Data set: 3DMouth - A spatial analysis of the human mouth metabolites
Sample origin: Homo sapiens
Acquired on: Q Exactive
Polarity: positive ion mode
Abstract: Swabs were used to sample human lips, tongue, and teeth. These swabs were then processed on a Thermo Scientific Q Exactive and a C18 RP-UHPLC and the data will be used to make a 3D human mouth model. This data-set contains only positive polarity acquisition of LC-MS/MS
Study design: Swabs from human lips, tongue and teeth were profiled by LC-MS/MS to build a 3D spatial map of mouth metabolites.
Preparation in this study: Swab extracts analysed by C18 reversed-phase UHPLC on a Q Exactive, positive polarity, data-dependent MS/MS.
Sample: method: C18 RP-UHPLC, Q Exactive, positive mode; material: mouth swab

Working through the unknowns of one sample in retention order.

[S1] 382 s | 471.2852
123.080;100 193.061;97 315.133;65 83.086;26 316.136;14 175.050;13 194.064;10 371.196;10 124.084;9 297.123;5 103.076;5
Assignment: Ion formula probably C27H39N2O5+.
Annotated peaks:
- m/z 83.086 C6H11+
- m/z 103.076 C5H11O2+
- m/z 123.080 C8H11O+
- m/z 175.050 C9H7N2O2+
- m/z 193.061 C9H9N2O3+
- m/z 297.123 C17H17N2O3+
- m/z 315.133 C17H19N2O4+
- m/z 371.196 C21H27N2O4+

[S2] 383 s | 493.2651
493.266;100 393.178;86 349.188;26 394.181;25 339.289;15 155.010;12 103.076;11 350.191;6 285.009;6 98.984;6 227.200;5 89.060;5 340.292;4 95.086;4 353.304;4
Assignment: C27H38N2NaO5+; most likely C27H38N2O5 as [M+Na]+. No structure assigned. This ion alone may not settle the call.
Annotated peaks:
- m/z 95.086 C7H11+
- m/z 103.076 C5H11O2+
- m/z 227.200 C14H27O2+
- m/z 349.188 C20H26N2NaO2+
- m/z 393.178 C21H26N2NaO4+
- m/z 493.266 precursor

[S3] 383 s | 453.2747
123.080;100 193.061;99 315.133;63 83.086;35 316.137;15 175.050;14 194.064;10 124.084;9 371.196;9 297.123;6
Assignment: Ion formula probably C27H37N2O4+.
Annotated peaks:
- m/z 83.086 C6H11+
- m/z 123.080 C8H11O+
- m/z 175.050 C9H7N2O2+
- m/z 193.061 C9H9N2O3+
- m/z 297.123 C17H17N2O3+
- m/z 315.133 C17H19N2O4+
- m/z 371.196 C21H27N2O4+ loss of C6H10
